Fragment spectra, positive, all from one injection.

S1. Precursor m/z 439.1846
206.117 (100) = C12H16NO2+; 205.133 (19) = C12H17N2O+; 277.191 (14); 107.049 (11) = C7H7O+; 276.207 (10); 294.217 (8); 207.121 (8); 425.244 (8); 220.133 (7) = C13H18NO2+; 149.059 (5) = C9H9O2+
Best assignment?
Best ion formula, uncertain: C24H27N2O6+. This scan alone may not settle the call. Confidence 0.68. It comes off at 3.3 min.

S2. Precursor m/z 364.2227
171.149 (100) = C9H19N2O+ loss of C10H11NO3; 72.081 (64) = C4H10N+; 120.081 (57); 158.100 (56); 203.121 (51); 166.086 (33) = C9H12NO2+ loss of C10H18N2O2; 130.086 (20) = C6H12NO2+; 86.096 (19) = C5H12N+; 104.052 (17); 129.103 (15) = C6H13N2O+
What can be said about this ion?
Ion C19H30N3O4+, likely [M+H]+ of C19H29N3O4; structure open. Class: Polypeptides. Confidence 0.77. It comes off at 3.3 min.

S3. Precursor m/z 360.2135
201.123 (100) = C9H17N2O3+ loss of C7H13NO3; 86.097 (41) = C5H12N+; 156.102 (27) = C8H14NO2+; 141.102 (20) = C7H13N2O+; 183.113 (14) = C9H15N2O2+ loss of C7H15NO4; 158.099 (11); 203.122 (10); 184.096 (10) = C9H14NO3+ loss of C7H16N2O3; 120.080 (9); 202.125 (7)
Which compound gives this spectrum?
[M+H]+ of C16H29N3O6; a weak lead is Asp-Leu-Ile, CCC(C)C(NC(=O)C(CC(C)C)NC(=O)C(N)CC(=O)O)C(=O)O or something close to it. Class: Polypeptides. Confidence 0.50. It comes off at 3.3 min.

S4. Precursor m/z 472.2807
206.118 (100) = C12H16NO2+; 236.128 (82) = C13H18NO3+; 472.281 (59) = C26H38N3O5+ (precursor); 137.059 (19) = C8H9O2+; 205.133 (19) = C12H17N2O+; 235.144 (16) = C13H19N2O2+; 455.255 (15) = C26H35N2O5+ loss of NH3; 207.121 (14); 277.191 (14); 237.131 (13)
Which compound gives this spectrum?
Best ion formula, uncertain: C26H38N3O5+. Confidence 0.64. It comes off at 3.3 min.
Candidates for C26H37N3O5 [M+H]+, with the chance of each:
- COc1cc(CCC(=O)NCCCN(CCCCN)C(=O)CCc2ccc(O)cc2)ccc1O (in silico): 0.07
- COc1cc(CCC(=O)NCCCCNCCCNC(=O)CCc2ccc(O)cc2)ccc1O (in silico): 0.03
- other: 0.90

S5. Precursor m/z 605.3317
244.129 (100) = C10H18N3O4+; 187.144 (30) = C9H19N2O2+; 215.139 (20) = C10H19N2O3+; 245.131 (17); 147.076 (17) = C5H11N2O3+; 391.198 (15) = C18H31O9+; 120.080 (9); 236.113 (8) = C9H18NO6+; 227.102 (6) = C10H15N2O4+; 229.155 (6) = C11H21N2O3+
Which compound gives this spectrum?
Best ion formula, uncertain: C27H49N4O11+. This scan alone may not settle the call. Confidence 0.73. It comes off at 3.4 min.

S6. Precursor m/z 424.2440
118.086 (100) = C5H12NO2+; 120.081 (36); 86.097 (35) = C5H12N+; 136.076 (34) = C8H10NO+; 231.171 (31) = C11H23N2O3+ loss of C10H11NO3; 110.072 (31) = C5H8N3+; 100.076 (30) = C5H10NO+; 129.102 (17) = C6H13N2O+; 128.070 (13) = C6H10NO2+; 175.117 (13)
Best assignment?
Ion C21H34N3O6+, likely [M+H]+ of C21H33N3O6; structure open. This scan alone may not settle the call. Confidence 0.87. It comes off at 3.4 min.

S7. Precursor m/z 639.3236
263.139 (100) = C14H19N2O3+; 295.166 (92); 323.161 (54); 265.154 (50) = C14H21N2O3+; 293.150 (49) = C15H21N2O4+; 440.219 (37); 116.071 (35) = C5H10NO2+; 313.177 (31); 120.081 (28); 279.134 (26) = C14H19N2O4+
Identity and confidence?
Best ion formula, uncertain: C30H47N4O11+. This scan alone may not settle the call. Confidence 0.69. It comes off at 3.4 min.
Candidates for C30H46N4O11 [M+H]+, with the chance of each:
- CC(C)CC(NC(=O)C(NCC(=O)C(O)C(O)C(O)CO)C(C)O)C(=O)NC(Cc1ccccc1)C(=O)N1CCCC1C(=O)O (in silico): 0.07
- CCC(C)C(NC(=O)C(NCC(=O)C(O)C(O)C(O)CO)C(C)O)C(=O)NC(Cc1ccccc1)C(=O)N1CCCC1C(=O)O (in silico): 0.04
- other: 0.89

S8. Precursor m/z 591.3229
299.161 (100); 281.150 (79) = C14H21N2O4+; 317.171 (70); 327.155 (69) = C15H23N2O6+; 309.144 (66) = C15H21N2O5+; 201.123 (60) = C9H17N2O3+; 251.140 (54) = C13H19N2O3+; 229.155 (53) = C11H21N2O3+; 279.134 (48); 229.119 (44) = C10H17N2O4+
Which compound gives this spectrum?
Ion C26H47N4O11+, likely [M+H]+ of C26H46N4O11; structure open. Confidence 0.74. It comes off at 3.4 min.

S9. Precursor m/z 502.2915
236.128 (100) = C13H18NO3+; 502.291 (34) = C27H40N3O6+ (precursor); 137.060 (23) = C8H9O2+; 237.132 (17); 235.144 (17) = C13H19N2O2+; 307.203 (14); 306.217 (12) = C17H28N3O2+ loss of C10H12O4; 324.229 (11); 120.081 (9); 485.264 (8) = C27H37N2O6+ loss of NH3
What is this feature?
Best ion formula, uncertain: C27H40N3O6+. Confidence 0.60. It comes off at 3.4 min.
Candidates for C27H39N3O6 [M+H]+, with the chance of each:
- COc1cc(CCC(=O)NCCCN(CCCCN)C(=O)CCc2ccc(O)c(OC)c2)ccc1O (in silico): 0.09
- COc1cc(CCC(=O)NCCCCNCCCNC(=O)CCc2ccc(O)c(OC)c2)ccc1O (in silico): 0.04
- other: 0.87

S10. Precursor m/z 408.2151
120.080 (100); 215.139 (77) = C10H19N2O3+ loss of C10H11NO3; 86.096 (44) = C5H12N+; 166.086 (37) = C9H12NO2+; 197.129 (29) = C10H17N2O2+; 110.072 (24) = C5H8N3+; 231.112 (19) = C13H15N2O2+ loss of C7H15NO4; 102.055 (19) = C4H8NO2+; 277.117 (17) = C14H17N2O4+ loss of C6H13NO2; 186.091 (11) = C12H12NO+
What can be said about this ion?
[M+H]+ of C20H29N3O6; a weak lead is Glu-Leu-Phe, CC(C)CC(NC(=O)C(N)CCC(=O)O)C(=O)NC(Cc1ccccc1)C(=O)O or something close to it. Confidence 0.58. It comes off at 3.4 min.
Candidates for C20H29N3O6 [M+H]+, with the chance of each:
- Glu-Leu-Phe, CC(C)CC(NC(=O)C(N)CCC(=O)O)C(=O)NC(Cc1ccccc1)C(=O)O: 0.58
- Glu-Ile-Phe, CCC(C)C(NC(=O)C(N)CCC(=O)O)C(=O)NC(Cc1ccccc1)C(=O)O: 0.09
- other: 0.33

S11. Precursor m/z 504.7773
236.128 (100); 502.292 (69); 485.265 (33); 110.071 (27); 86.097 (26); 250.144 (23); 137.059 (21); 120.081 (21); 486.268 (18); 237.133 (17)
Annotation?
Fragments with one fitting formula: 86.097 C5H12N+. Formula: undetermined. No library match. It comes off at 3.5 min.

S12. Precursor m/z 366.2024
173.129 (100) = C8H17N2O2+ loss of C10H11NO3; 120.081 (43); 86.097 (37) = C5H12N+; 166.087 (16) = C9H12NO2+; 174.131 (10); 110.070 (9) = C5H8N3+; 116.071 (7) = C5H10NO2+; 201.122 (7) = C9H17N2O3+ loss of C9H11NO2; 136.073 (6); 128.107 (6) = C7H14NO+
Identity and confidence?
[M+H]+ of C18H27N3O5; a weak lead is Ser-Leu-Phe, CC(C)CC(NC(=O)C(N)CO)C(=O)NC(Cc1ccccc1)C(=O)O or something close to it. Class: Polypeptides. Confidence 0.52. It comes off at 3.5 min.
Candidates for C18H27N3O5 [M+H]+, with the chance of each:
- Ser-Leu-Phe, CC(C)CC(NC(=O)C(N)CO)C(=O)NC(Cc1ccccc1)C(=O)O: 0.25
- Ser-Ile-Phe, CCC(C)C(NC(=O)C(N)CO)C(=O)NC(Cc1ccccc1)C(=O)O: 0.07
- other: 0.68

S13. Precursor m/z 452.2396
146.081 (100) = C6H12NO3+; 100.076 (33) = C5H10NO+; 86.097 (17) = C5H12N+; 259.165 (15) = C12H23N2O4+ loss of C10H11NO3; 120.081 (13); 110.071 (8) = C5H8N3+; 213.158 (7) = C11H21N2O2+; 169.133 (6) = C9H17N2O+; 156.068 (6); 241.155 (6) = C12H21N2O3+
What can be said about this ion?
Ion C22H34N3O7+, likely [M+H]+ of C22H33N3O7; structure open. Confidence 0.86. It comes off at 3.5 min.

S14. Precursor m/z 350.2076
120.081 (100); 157.134 (85) = C8H17N2O+ loss of C10H11NO3; 86.097 (81) = C5H12N+; 166.085 (18) = C9H12NO2+ loss of C9H16N2O2; 121.083 (8); 110.072 (7) = C5H8N3+; 132.102 (7) = C6H14NO2+; 201.124 (6) = C9H17N2O3+ loss of C9H11NO; 196.098 (5); 136.071 (5) = C3H10N3O3+
What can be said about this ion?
[M+H]+ of C18H27N3O4; a weak lead is Ala-Leu-Phe, CC(C)CC(NC(=O)C(C)N)C(=O)NC(Cc1ccccc1)C(=O)O or something close to it. Class: Polypeptides. Confidence 0.53. It comes off at 3.5 min.
Candidates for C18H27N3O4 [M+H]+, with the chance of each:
- Ala-Leu-Phe, CC(C)CC(NC(=O)C(C)N)C(=O)NC(Cc1ccccc1)C(=O)O: 0.40
- Ala-Ile-Phe, CCC(C)C(NC(=O)C(C)N)C(=O)NC(Cc1ccccc1)C(=O)O: 0.04
- Ala-Phe-Leu, CC(C)CC(NC(=O)C(Cc1ccccc1)NC(=O)C(C)N)C(=O)O: 0.03
- other: 0.53

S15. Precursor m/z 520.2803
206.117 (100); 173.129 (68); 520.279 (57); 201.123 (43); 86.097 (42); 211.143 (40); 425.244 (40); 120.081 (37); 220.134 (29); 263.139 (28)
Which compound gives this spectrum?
Best ion formula, uncertain: C26H39N4O7+. The selected precursor is its M+1 isotope peak. Confidence 0.56. It comes off at 3.5 min.

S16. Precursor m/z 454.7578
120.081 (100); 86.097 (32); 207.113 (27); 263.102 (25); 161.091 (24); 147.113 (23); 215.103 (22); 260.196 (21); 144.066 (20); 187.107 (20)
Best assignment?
Fragments with one fitting formula: 86.097 C5H12N+. Formula: undetermined. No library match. It comes off at 3.5 min.

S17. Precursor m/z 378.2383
120.081 (100); 176.107 (40) = C11H14NO+; 86.096 (25) = C5H12N+; 221.128 (16) = C12H17N2O2+ loss of C8H15NO2; 185.164 (14) = C10H21N2O+ loss of C10H11NO3; 187.144 (13) = C9H19N2O2+ loss of C11H13NO2; 233.149 (12) = C10H21N2O4+ loss of C10H11N; 217.134 (9) = C13H17N2O+ loss of C7H15NO3; 166.087 (9) = C9H12NO2+; 186.093 (9)
Identity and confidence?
[M+H]+ of C20H31N3O4; a weak lead is Ile-Phe-Val, CCC(C)C(N)C(=O)NC(Cc1ccccc1)C(=O)NC(C(=O)O)C(C)C or something close to it. Confidence 0.51. It comes off at 3.5 min.

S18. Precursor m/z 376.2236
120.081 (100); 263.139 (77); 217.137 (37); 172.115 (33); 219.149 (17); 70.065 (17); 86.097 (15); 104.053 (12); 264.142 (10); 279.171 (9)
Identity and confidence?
Fragments with one fitting formula: 86.097 C5H12N+, 70.065 C4H8N+. Candidate ion formulas, none certain: C17H34N3O4S+ (94% of fragment height). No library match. It comes off at 3.6 min.

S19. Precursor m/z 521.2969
231.170 (100) = C11H23N2O3+; 118.086 (86) = C5H12NO2+; 259.164 (47) = C12H23N2O4+; 263.138 (42) = C14H19N2O3+; 116.071 (32) = C5H10NO2+; 120.081 (29); 100.076 (17) = C5H10NO+; 232.173 (13); 406.233 (11) = C21H32N3O5+ loss of C5H9NO2; 86.097 (11) = C5H12N+
Identity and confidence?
Ion C26H41N4O7+, likely [M+H]+ of C26H40N4O7; structure open. Class: Carboxylic acids and derivatives. This scan alone may not settle the call. Confidence 0.92. It comes off at 3.6 min.

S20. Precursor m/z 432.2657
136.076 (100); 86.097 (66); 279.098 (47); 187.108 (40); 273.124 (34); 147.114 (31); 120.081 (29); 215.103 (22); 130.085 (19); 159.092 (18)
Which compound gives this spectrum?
Fragments with one fitting formula: 86.097 C5H12N+. Formula: undetermined. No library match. It comes off at 3.6 min.

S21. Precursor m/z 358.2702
86.096 (100) = C5H12N+; 199.180 (39) = C11H23N2O+ loss of C7H13NO3; 313.108 (14); 123.044 (13) = C7H7O2+; 245.186 (13) = C12H25N2O3+ loss of C6H11NO; 219.064 (10); 191.070 (7) = C11H11O3+ loss of C7H25N3O; 271.096 (7); 132.102 (6) = C6H14NO2+; 87.099 (6)
Best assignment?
Ion C18H36N3O4+, likely [M+H]+ of C18H35N3O4; structure open. This scan alone may not settle the call. Confidence 0.90. It comes off at 3.6 min.
Candidates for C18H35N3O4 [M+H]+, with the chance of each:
- Leu-leu-leu, CC(C)CC(N)C(=O)NC(CC(C)C)C(=O)NC(CC(C)C)C(=O)O: 0.12
- Leu-Leu-Ile, CCC(C)C(NC(=O)C(CC(C)C)NC(=O)C(N)CC(C)C)C(=O)O: 0.03
- Ile-Ile-Ile, CCC(C)C(N)C(=O)NC(C(=O)NC(C(=O)O)C(C)CC)C(C)CC: 0.03
- other: 0.82

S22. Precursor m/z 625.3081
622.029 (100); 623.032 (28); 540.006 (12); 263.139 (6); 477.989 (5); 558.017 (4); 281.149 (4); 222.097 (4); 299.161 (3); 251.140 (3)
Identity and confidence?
Best ion formula, uncertain: C29H45N4O11+. This scan alone may not settle the call. Some main peaks are unassigned, so the spectrum may be mixed. It comes off at 3.6 min.

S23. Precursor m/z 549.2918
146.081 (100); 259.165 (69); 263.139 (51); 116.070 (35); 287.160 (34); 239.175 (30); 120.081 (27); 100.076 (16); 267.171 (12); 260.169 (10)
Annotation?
Fragments with one fitting formula: 146.081 C6H12NO3+, 116.070 C5H10NO2+. Formula: undetermined. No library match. It comes off at 3.6 min.

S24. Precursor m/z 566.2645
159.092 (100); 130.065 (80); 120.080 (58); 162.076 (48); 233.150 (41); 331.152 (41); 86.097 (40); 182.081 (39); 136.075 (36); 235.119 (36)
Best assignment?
Fragments with one fitting formula: 130.065 C9H8N+, 86.097 C5H12N+. Formula: undetermined. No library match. It comes off at 3.7 min.

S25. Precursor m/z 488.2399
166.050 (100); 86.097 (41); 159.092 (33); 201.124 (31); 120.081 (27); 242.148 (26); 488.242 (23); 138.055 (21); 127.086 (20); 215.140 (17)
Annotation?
Fragments with one fitting formula: 86.097 C5H12N+. Formula: undetermined. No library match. It comes off at 3.7 min.

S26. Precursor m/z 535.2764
245.149 (100) = C11H21N2O4+; 263.139 (99) = C14H19N2O3+; 120.081 (68); 116.071 (55) = C5H10NO2+; 132.065 (53) = C5H10NO3+; 225.160 (42) = C12H21N2O2+; 273.144 (37) = C12H21N2O5+; 243.170 (37) = C12H23N2O3+; 130.086 (33) = C6H12NO2+; 86.096 (27) = C5H12N+
Which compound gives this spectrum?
Ion C26H39N4O8+, likely [M+H]+ of C26H38N4O8; structure open. Class: Polypeptides. This scan alone may not settle the call. Confidence 0.86. It comes off at 3.7 min.

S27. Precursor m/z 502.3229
86.096 (100) = C5H12N+; 173.128 (81) = C8H17N2O2+; 171.113 (77) = C8H15N2O2+; 258.144 (76) = C11H20N3O4+; 240.135 (68) = C11H18N3O3+; 120.081 (56); 136.075 (44) = C8H10NO+; 201.124 (32) = C9H17N2O3+; 263.139 (32) = C14H19N2O3+; 159.091 (29) = C10H11N2+
What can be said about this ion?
Best ion formula, uncertain: C23H44N5O7+. Confidence 0.65. It comes off at 3.7 min.

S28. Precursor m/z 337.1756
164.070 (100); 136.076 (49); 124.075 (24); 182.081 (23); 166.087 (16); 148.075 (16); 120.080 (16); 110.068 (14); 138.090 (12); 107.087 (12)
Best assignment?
Formula: undetermined. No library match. It comes off at 3.7 min.

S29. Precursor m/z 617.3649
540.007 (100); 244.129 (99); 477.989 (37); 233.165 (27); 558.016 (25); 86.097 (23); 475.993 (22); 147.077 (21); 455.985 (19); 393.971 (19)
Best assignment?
Ion C31H49N6O7+, likely [M+H]+ of C31H48N6O7; structure open. Some main peaks are unassigned, so the spectrum may be mixed. It comes off at 3.7 min.

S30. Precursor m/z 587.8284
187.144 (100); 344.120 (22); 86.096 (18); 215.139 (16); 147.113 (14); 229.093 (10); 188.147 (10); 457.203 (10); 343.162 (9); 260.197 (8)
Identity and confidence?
Fragments with one fitting formula: 86.096 C5H12N+. Formula: undetermined. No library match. It comes off at 3.7 min.

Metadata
Organism or sample type: Mus musculus
MS platform: maXis
Preparation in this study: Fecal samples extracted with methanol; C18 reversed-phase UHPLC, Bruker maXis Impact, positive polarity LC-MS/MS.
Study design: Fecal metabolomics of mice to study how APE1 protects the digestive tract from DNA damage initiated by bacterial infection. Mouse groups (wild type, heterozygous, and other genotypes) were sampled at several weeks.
Material: feces
Extract: methanol
Method: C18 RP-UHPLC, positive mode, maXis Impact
Title: SEED Mouse Fecal
Keywords: mouse, fecal, SEED
Accession: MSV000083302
